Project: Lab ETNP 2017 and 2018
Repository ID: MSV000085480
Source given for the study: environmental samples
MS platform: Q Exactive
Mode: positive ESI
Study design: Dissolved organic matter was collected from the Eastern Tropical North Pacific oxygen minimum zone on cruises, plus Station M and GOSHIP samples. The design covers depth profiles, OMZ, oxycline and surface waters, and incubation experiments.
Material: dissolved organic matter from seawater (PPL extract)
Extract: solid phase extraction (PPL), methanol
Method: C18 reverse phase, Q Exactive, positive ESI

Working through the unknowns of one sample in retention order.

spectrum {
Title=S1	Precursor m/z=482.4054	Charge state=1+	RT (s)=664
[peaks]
85.076; 68
85.101; 121 C6H13+
87.044; 21
89.060; 1000
107.070; 29
117.091; 40 C6H13O2+
133.086; 640
151.097; 26
177.112; 198
195.123; 39
239.149; 33
283.175; 446 C12H27O7+
465.378; 20
}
Likely formula C25H52O7 ([M+NH4]+, ion C25H56NO7+).
Structure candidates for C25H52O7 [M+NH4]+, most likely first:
- 27% CCCCCCCCCCCCCOCCOCCOCCOCCOCCOCCO
- 8% CCCCCCCCCCCC(C)OCCOCCOCCOCCOCCOCCO (in silico)
- 65% none of these

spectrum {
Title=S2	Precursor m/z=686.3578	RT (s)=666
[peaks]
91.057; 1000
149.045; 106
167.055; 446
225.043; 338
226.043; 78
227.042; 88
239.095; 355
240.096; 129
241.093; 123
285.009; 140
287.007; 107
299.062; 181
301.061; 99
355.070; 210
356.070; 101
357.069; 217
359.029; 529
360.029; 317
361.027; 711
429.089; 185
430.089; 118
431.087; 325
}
Ion formula probably C34H58NO9P2+. A better scan would help confirm this.

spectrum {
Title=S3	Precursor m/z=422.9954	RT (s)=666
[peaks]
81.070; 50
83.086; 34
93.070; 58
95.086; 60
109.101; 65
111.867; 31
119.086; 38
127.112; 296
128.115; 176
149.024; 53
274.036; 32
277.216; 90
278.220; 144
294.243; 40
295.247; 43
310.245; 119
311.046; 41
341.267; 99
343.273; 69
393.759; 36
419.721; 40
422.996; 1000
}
Fragments with one fitting formula: 127.112 C8H15O+, 119.086 C9H11+, 109.101 C8H13+, 95.086 C7H11+, 93.070 C7H9+, 83.086 C6H11+, 81.070 C6H9+.

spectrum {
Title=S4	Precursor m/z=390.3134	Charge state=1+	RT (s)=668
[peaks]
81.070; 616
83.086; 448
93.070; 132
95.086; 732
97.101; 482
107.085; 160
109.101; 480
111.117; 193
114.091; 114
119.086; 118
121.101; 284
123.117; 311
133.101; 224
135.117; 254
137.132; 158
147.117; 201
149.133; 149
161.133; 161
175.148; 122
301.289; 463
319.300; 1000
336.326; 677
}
Fragments with one fitting formula: 161.133 C12H17+, 149.133 C11H17+, 147.117 C11H15+, 137.132 C10H17+, 135.117 C10H15+, 133.101 C10H13+, 123.117 C9H15+, 121.101 C9H13+, 119.086 C9H11+, 114.091 C6H12NO+, 111.117 C8H15+, 109.101 C8H13+, 107.085 C8H11+, 97.101 C7H13+, 95.086 C7H11+, 93.070 C7H9+, 83.086 C6H11+, 81.070 C6H9+.

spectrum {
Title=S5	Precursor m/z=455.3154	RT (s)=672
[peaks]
95.085; 64 C7H11+
97.101; 58 C7H13+
109.101; 75 C8H13+
123.117; 51 C9H15+
139.075; 54 C8H11O2+
151.148; 53 C11H19+
195.138; 118 C12H19O2+
229.123; 122 C15H17O2+
241.122; 63 C16H17O2+
257.117; 234 C16H17O3+
259.134; 137 C16H19O3+
285.185; 129 C19H25O2+
297.188; 57
313.181; 475 C20H25O3+
315.195; 130 C20H27O3+
329.210; 53
343.191; 353 C21H27O4+
353.247; 581 C24H33O2+
369.243; 996 C24H33O3+
371.258; 135 C24H35O3+
399.253; 264 C25H35O4+
455.316; 1000 precursor
}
Ion formula probably C29H43O4+.

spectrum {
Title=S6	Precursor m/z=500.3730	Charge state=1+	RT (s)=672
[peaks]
83.086; 21
89.060; 170
109.101; 46 C8H13+
133.086; 87
195.123; 168
195.138; 34
243.139; 20
297.185; 58 C20H25O2+
299.203; 23
326.188; 22
327.196; 36
353.248; 497 C24H33O2+
439.321; 1000 C29H43O3+
}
The ion is C31H50NO4+. A better scan would help confirm this.

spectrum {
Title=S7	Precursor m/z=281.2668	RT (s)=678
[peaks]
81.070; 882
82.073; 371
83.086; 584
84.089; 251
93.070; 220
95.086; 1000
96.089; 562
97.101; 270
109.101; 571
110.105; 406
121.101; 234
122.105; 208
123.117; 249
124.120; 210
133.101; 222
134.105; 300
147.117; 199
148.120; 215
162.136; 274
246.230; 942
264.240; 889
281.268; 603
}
The ion is C18H34NO+. The selected precursor is its M+1 isotope peak.

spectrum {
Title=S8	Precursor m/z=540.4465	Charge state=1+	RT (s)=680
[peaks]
83.086; 47 C6H11+
85.101; 162 C6H13+
87.044; 28
89.060; 1000
97.102; 57 C7H13+
99.117; 23
107.071; 26
111.117; 21
117.091; 48 C6H13O2+
130.087; 20
133.086; 575
177.112; 141
197.227; 25
221.139; 32
285.280; 48
327.202; 74 C14H31O8+
329.306; 24
523.420; 101 C28H59O8+
}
Tentatively CCCCCCCCCCCCCCOCCOCCOCCOCCOCCOCCOCCO or a related isomer (C28H58O8, [M+NH4]+).
Structure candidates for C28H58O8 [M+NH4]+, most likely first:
- 52% CCCCCCCCCCCCCCOCCOCCOCCOCCOCCOCCOCCO
- 48% none of these

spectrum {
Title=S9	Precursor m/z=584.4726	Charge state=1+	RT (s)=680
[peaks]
85.101; 194 C6H13+
87.044; 55 C4H7O2+
89.060; 1000 C4H9O2+
97.101; 52 C7H13+
105.082; 44
133.086; 559 C6H13O3+
177.112; 105 C8H17O4+
371.228; 52 C16H35O9+
567.444; 68
}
Tentatively CCCCCCCCCCCCCCOCCOCCOCCOCCOCCOCCOCCOCCO or a related isomer (C30H62O9, [M+NH4]+).
Structure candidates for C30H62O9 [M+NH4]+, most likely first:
- 64% CCCCCCCCCCCCCCOCCOCCOCCOCCOCCOCCOCCOCCO
- 36% none of these

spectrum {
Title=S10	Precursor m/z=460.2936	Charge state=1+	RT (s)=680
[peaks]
85.101; 161 C6H13+
89.060; 1000 C4H9O2+
95.085; 24
97.101; 25
107.070; 63 C4H11O3+
111.117; 24
133.086; 417 C6H13O3+
151.097; 66 C6H15O4+
177.112; 123 C8H17O4+
195.123; 376 C8H19O5+
257.247; 66 C16H33O2+
363.311; 973 C20H43O5+
404.206; 34
}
Likely CCCCCCCCCCCCOCCOCCOCCOCCOS(=O)(=O)O or a close isomer (C20H42O8S, [M+NH4]+).
Structure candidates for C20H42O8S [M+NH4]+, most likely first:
- 75% CCCCCCCCCCCCOCCOCCOCCOCCOS(=O)(=O)O
- 25% none of these

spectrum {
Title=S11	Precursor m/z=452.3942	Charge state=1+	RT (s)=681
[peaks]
83.086; 42 C6H11+
85.101; 189 C6H13+
87.044; 29
89.060; 1000
97.101; 42 C7H13+
107.070; 35
111.117; 22
133.086; 546
140.038; 209
151.096; 34
177.112; 98
195.123; 32
239.149; 169 C10H23O6+
285.279; 37
313.252; 27
435.368; 228 C24H51O6+
}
Tentatively CCCCCCCCCCCCCCOCCOCCOCCOCCOCCO or a related isomer (C24H50O6, [M+NH4]+).
Structure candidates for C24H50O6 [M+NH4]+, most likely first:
- 53% CCCCCCCCCCCCCCOCCOCCOCCOCCOCCO
- 47% none of these

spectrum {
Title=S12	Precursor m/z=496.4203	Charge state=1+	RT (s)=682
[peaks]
81.070; 45 C6H9+
83.086; 49 C6H11+
85.101; 250 C6H13+
89.060; 1000
107.070; 57 C4H11O3+
133.086; 686
176.225; 52
177.112; 220
204.894; 54
283.175; 113 C12H27O7+
285.280; 58
361.026; 64
434.776; 51
479.396; 159 C26H55O7+
}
Tentatively 3,6,9,12,15,18-Hexaoxadotriacontan-1-ol, CCCCCCCCCCCCCCOCCOCCOCCOCCOCCOCCO or a related isomer (C26H54O7, [M+NH4]+).
Structure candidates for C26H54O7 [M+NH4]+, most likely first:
- 56% 3,6,9,12,15,18-Hexaoxadotriacontan-1-ol, CCCCCCCCCCCCCCOCCOCCOCCOCCOCCOCCO
- 44% none of these

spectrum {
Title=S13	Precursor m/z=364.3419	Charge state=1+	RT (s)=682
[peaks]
82.065; 117
83.049; 30
83.086; 31
85.101; 166 C6H13+
89.060; 1000
97.101; 31
100.076; 45
107.070; 62 C4H11O3+
111.117; 22
133.086; 286
151.097; 582 C6H15O4+
347.316; 155 C20H43O4+
}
Tentatively 2-[2-(2-tetradecoxyethoxy)ethoxy]ethanol, CCCCCCCCCCCCCCOCCOCCOCCO or a related isomer (C20H42O4, [M+NH4]+).
Structure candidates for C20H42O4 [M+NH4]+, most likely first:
- 61% 2-[2-(2-tetradecoxyethoxy)ethoxy]ethanol, CCCCCCCCCCCCCCOCCOCCOCCO
- 39% none of these

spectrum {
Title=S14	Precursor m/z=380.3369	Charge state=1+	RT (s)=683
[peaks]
85.101; 126 C6H13+
89.060; 1000
90.019; 37
97.065; 46 C6H9O+
99.044; 46 C5H7O2+
101.060; 48 C5H9O2+
107.070; 76 C4H11O3+
109.101; 42 C8H13+
133.086; 475
142.159; 146
142.939; 67
151.097; 52 C6H15O4+
177.112; 156
195.123; 367 C8H19O5+
288.718; 48
314.252; 43
339.159; 70
340.162; 45
363.310; 426 C20H43O5+
}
Likely 3,6,9,12-Tetraoxatetracosan-1-ol, CCCCCCCCCCCCOCCOCCOCCOCCO or a close isomer (C20H42O5, [M+NH4]+).
Structure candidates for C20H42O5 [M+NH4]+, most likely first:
- 81% 3,6,9,12-Tetraoxatetracosan-1-ol, CCCCCCCCCCCCOCCOCCOCCOCCO
- 6% 2-[2-[2-[2-(3-methylundecoxy)ethoxy]ethoxy]ethoxy]ethanol, CCCCCCCCC(C)CCOCCOCCOCCOCCO
- 13% none of these

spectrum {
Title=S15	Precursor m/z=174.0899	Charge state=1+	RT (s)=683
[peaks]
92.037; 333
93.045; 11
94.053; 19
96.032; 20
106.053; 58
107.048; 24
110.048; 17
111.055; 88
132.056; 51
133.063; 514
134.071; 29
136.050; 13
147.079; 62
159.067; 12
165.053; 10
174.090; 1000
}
Precursor loses HCN to 147.079. Fragments with one fitting formula: 134.071 C7H8N3+, 132.056 C7H6N3+.

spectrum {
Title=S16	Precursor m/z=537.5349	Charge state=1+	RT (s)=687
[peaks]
281.295; 299 C18H37N2+
282.279; 1000 C18H36NO+
299.306; 205 C18H39N2O+
537.535; 65 precursor
}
Likely N-[2-(hexadecanoylamino)ethyl]hexadecanamide, CCCCCCCCCCCCCCCC(=O)NCCNC(=O)CCCCCCCCCCCCCCC or a close isomer (C34H68N2O2, [M+H]+).
Structure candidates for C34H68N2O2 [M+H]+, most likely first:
- 73% N-[2-(hexadecanoylamino)ethyl]hexadecanamide, CCCCCCCCCCCCCCCC(=O)NCCNC(=O)CCCCCCCCCCCCCCC
- 4% 2-hexyl-N-[2-(2-hexyldecanoylamino)ethyl]decanamide, CCCCCCCCC(CCCCCC)C(=O)NCCNC(=O)C(CCCCCC)CCCCCCCC
- 23% none of these

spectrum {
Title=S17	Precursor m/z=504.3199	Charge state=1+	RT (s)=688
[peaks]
85.101; 177 C6H13+
87.044; 24
89.060; 1000 C4H9O2+
97.101; 41 C7H13+
99.117; 24
107.070; 24
111.117; 37
117.091; 25
133.086; 584 C6H13O3+
151.097; 36
169.195; 23
177.112; 124 C8H17O4+
195.122; 31
239.149; 232 C10H23O6+
257.248; 67 C16H33O2+
275.164; 35
301.274; 33
407.337; 967 C22H47O6+
440.154; 22
}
Likely C12-alkyl-5-ethoxy-sulfate, CCCCCCCCCCCCOCCOCCOCCOCCOCCOS(=O)(=O)O or a close isomer (C22H46O9S, [M+NH4]+).
Structure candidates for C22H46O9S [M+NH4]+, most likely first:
- 74% C12-alkyl-5-ethoxy-sulfate, CCCCCCCCCCCCOCCOCCOCCOCCOCCOS(=O)(=O)O
- 26% none of these

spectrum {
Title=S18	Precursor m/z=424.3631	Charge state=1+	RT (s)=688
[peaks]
85.101; 166 C6H13+
89.060; 1000
97.101; 51 C7H13+
99.117; 30
111.117; 29
133.086; 450
151.096; 29
177.112; 93
195.123; 37
239.149; 127 C10H23O6+
257.248; 55
356.249; 21
405.854; 23
407.336; 160 C22H47O6+
}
Likely Laureth-5, CCCCCCCCCCCCOCCOCCOCCOCCOCCO or a close isomer (C22H46O6, [M+NH4]+).
Structure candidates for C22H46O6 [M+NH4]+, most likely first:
- 82% Laureth-5, CCCCCCCCCCCCOCCOCCOCCOCCOCCO
- 18% none of these

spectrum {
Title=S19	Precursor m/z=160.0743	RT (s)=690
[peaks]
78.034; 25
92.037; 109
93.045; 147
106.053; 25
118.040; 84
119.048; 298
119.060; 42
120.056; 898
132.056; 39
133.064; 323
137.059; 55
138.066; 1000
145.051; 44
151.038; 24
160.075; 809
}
Precursor loses HCN to 133.064. Fragments with one fitting formula: 120.056 C6H6N3+, 118.040 C6H4N3+, 93.045 C5H5N2+.

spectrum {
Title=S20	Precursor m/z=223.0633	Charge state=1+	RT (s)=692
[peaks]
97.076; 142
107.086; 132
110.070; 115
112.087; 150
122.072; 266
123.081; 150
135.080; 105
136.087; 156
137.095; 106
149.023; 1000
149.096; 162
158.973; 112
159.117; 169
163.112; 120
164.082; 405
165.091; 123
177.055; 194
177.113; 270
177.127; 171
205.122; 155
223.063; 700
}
Fragments with one fitting formula: 136.087 C7H10N3+, 135.080 C9H11O+, 122.072 C6H8N3+, 107.086 C8H11+, 97.076 C5H9N2+.

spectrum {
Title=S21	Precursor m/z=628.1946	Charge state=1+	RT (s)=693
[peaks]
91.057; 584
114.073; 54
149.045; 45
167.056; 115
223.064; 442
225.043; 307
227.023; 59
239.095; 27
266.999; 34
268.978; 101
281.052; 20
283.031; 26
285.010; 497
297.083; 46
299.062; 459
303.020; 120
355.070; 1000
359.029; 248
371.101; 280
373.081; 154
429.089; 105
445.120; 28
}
Likely siloxane background ion.

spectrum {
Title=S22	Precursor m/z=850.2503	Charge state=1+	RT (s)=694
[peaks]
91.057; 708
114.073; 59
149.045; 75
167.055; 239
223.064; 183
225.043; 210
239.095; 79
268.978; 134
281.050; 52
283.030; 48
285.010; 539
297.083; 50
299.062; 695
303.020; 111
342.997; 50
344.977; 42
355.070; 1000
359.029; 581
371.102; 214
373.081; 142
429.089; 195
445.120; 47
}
Likely siloxane background ion.
